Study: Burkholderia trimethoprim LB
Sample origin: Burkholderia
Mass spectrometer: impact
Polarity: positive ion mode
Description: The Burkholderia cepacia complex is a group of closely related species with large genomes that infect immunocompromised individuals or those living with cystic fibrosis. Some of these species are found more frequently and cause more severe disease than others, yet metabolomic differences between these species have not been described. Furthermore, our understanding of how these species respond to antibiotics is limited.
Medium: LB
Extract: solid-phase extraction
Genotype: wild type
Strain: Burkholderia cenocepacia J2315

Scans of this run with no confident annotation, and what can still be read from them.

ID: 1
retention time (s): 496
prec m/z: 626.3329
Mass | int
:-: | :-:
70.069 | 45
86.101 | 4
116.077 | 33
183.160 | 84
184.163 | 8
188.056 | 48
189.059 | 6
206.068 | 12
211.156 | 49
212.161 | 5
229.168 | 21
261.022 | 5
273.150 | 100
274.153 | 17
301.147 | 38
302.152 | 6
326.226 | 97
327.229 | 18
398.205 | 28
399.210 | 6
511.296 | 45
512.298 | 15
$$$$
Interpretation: Best ion formula, uncertain: C31H44N7O7+. A better scan would help confirm this.
Peak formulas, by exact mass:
206.068: C8H8N5O2+
211.156: C10H19N4O+
273.150: C17H21O3+
326.226: C22H30O2+•
398.205: C17H28N5O6+

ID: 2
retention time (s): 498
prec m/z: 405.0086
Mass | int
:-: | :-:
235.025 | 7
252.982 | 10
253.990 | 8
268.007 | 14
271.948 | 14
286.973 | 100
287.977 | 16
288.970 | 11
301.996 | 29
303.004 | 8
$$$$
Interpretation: Likely inorganic or metal-containing ion. A better scan would help confirm this.

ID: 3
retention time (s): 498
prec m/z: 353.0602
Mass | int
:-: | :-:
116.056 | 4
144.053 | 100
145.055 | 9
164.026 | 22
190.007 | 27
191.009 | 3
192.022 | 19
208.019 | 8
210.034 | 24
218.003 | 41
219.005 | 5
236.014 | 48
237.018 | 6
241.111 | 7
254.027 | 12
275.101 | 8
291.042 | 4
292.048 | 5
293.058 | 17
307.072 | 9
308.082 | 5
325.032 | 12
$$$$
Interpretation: The ion is C18H13N2O4S+. A better scan would help confirm this.

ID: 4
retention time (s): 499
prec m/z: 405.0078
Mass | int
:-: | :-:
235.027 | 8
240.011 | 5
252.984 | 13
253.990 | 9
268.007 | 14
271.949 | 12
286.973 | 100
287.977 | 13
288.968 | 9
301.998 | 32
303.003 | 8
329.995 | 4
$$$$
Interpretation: Likely inorganic or metal-containing ion. A better scan would help confirm this.

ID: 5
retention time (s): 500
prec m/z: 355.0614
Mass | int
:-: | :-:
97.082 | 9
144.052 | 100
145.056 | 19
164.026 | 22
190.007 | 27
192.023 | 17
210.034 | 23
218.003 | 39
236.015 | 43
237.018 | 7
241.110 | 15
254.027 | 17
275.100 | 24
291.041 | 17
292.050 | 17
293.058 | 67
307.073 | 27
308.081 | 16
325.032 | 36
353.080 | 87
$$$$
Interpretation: Best ion formula, uncertain: C15H19N2O2S3+. A better scan would help confirm this.

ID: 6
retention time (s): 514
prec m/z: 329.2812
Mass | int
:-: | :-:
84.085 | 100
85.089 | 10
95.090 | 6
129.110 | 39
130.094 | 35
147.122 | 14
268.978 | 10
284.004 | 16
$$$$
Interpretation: The ion is C18H37N2O3+. A better scan would help confirm this. Some main peaks are unassigned, so the spectrum may be mixed.

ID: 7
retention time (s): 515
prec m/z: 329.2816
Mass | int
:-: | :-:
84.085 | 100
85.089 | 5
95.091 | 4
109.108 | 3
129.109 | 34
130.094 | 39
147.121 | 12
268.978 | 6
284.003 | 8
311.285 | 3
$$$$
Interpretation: Best ion formula, uncertain: C18H37N2O3+. A better scan would help confirm this. Some main peaks are unassigned, so the spectrum may be mixed.

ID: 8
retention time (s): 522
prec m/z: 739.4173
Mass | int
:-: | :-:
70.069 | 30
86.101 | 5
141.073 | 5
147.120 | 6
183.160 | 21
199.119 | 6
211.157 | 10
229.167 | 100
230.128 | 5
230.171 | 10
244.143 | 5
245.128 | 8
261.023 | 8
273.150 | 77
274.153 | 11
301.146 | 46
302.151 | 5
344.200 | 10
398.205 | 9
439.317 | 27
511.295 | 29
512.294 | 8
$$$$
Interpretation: Ion C37H55N8O8+, likely [M+H]+ of C37H54N8O8; structure open. A better scan would help confirm this.
Peak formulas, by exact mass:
199.119: C8H15N4O2+
211.157: C10H19N4O+
229.167: C10H21N4O2+
273.150: C17H21O3+
301.146: C19H17N4+
398.205: C17H28N5O6+

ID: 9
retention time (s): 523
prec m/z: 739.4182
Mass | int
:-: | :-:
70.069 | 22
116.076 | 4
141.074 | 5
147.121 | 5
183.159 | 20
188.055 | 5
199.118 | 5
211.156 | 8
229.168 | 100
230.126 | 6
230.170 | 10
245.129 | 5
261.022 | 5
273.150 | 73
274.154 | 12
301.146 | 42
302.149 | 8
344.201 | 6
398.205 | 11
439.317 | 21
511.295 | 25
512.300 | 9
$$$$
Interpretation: Best ion formula, uncertain: C37H55N8O8+. A better scan would help confirm this.
Peak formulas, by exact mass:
188.055: C7H10NO5+
211.156: C10H19N4O+
230.126: C8H16N5O3+
245.129: C14H17N2O2+
273.150: C17H21O3+
301.146: C19H17N4+
398.205: C17H28N5O6+
439.317: C24H43N2O5+

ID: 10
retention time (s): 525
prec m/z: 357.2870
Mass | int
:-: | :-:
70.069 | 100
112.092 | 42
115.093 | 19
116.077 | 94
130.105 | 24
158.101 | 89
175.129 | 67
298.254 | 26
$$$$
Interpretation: The ion is C18H37N4O3+. A better scan would help confirm this.

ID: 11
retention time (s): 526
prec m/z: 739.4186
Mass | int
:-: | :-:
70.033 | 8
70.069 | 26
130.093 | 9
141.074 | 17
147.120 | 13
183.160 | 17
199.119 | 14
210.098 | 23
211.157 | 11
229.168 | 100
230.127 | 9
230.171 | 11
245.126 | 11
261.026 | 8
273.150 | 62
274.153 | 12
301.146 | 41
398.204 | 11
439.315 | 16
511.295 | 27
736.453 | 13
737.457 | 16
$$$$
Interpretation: Best ion formula, uncertain: C37H55N8O8+. A better scan would help confirm this.
Peak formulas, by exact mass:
199.119: C8H15N4O2+
273.150: C17H21O3+
301.146: C19H17N4+

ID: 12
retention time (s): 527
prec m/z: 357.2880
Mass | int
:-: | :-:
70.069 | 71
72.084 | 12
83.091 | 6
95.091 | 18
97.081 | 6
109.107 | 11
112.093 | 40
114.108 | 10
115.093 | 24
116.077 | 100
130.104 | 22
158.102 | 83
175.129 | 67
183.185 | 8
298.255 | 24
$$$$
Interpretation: Best ion formula, uncertain: C18H37N4O3+. A better scan would help confirm this.

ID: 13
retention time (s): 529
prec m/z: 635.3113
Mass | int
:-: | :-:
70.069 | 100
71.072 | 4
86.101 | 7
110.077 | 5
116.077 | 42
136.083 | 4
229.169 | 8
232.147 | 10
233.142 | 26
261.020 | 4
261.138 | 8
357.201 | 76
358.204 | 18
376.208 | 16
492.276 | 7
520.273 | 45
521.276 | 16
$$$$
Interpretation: Best ion formula, uncertain: C34H43N4O8+. A better scan would help confirm this.

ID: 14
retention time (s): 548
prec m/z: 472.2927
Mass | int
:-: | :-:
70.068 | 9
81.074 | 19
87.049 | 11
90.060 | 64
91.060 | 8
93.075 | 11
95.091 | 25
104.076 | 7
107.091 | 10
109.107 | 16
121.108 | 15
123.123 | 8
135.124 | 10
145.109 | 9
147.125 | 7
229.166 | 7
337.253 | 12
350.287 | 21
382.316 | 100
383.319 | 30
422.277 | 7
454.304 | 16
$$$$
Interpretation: Best ion formula, uncertain: C24H42NO8+. A better scan would help confirm this. Some main peaks are unassigned, so the spectrum may be mixed.

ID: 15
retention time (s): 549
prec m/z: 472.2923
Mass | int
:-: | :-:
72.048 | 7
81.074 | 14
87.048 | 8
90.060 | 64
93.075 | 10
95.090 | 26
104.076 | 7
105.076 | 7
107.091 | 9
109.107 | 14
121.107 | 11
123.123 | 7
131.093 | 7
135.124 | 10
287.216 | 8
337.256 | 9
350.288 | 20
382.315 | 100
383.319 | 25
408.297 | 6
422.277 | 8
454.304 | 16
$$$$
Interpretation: The ion is C24H42NO8+. A better scan would help confirm this. Some main peaks are unassigned, so the spectrum may be mixed.

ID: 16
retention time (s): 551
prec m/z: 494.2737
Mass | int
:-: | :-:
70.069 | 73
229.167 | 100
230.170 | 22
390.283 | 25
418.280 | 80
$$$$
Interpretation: Best ion formula, uncertain: C24H41NNaO8+. A better scan would help confirm this.

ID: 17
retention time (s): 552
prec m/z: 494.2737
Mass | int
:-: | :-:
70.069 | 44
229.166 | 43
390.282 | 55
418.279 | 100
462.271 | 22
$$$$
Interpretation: Best ion formula, uncertain: C24H41NNaO8+. A better scan would help confirm this.

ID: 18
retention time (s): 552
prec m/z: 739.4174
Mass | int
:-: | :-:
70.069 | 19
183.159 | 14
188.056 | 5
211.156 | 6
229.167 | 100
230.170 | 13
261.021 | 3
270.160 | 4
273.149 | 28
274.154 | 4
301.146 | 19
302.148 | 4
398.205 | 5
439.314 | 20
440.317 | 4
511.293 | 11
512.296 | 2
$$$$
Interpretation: Ion C37H55N8O8+, likely [M+H]+ of C37H54N8O8; structure open. A better scan would help confirm this.
Peak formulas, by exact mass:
188.056: C7H10NO5+
211.156: C10H19N4O+
229.167: C10H21N4O2+
273.149: C17H21O3+
301.146: C19H17N4+
398.205: C17H28N5O6+
511.293: C28H39N4O5+

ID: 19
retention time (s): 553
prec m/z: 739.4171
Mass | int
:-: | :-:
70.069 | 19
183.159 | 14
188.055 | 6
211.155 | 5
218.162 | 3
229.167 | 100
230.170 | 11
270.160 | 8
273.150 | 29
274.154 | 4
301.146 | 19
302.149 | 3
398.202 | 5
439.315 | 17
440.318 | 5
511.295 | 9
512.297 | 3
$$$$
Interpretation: Ion C37H55N8O8+, likely [M+H]+ of C37H54N8O8; structure open. A better scan would help confirm this.
Peak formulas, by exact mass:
188.055: C7H10NO5+
229.167: C10H21N4O2+
270.160: C16H20N3O+
273.150: C17H21O3+
301.146: C19H17N4+
439.315: C20H39N8O3+

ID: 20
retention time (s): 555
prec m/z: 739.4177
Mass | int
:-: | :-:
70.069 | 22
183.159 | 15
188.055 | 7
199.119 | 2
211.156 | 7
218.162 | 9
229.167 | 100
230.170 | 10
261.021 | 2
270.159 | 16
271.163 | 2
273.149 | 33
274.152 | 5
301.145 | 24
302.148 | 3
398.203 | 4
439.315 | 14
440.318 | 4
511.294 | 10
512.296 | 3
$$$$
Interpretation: Best ion formula, uncertain: C37H55N8O8+. A better scan would help confirm this.
Peak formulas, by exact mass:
188.055: C7H10NO5+
211.156: C10H19N4O+
218.162: C8H20N5O2+
229.167: C10H21N4O2+
273.149: C17H21O3+
301.145: C19H17N4+
511.294: C28H39N4O5+

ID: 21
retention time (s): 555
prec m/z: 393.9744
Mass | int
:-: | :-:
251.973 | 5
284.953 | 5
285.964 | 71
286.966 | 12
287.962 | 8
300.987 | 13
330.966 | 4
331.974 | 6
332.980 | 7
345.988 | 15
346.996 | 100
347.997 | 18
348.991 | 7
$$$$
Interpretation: Likely inorganic or metal-containing ion.

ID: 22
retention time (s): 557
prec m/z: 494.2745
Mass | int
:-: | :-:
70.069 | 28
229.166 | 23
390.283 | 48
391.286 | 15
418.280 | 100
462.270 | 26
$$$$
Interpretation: Best ion formula, uncertain: C24H41NNaO8+. A better scan would help confirm this.
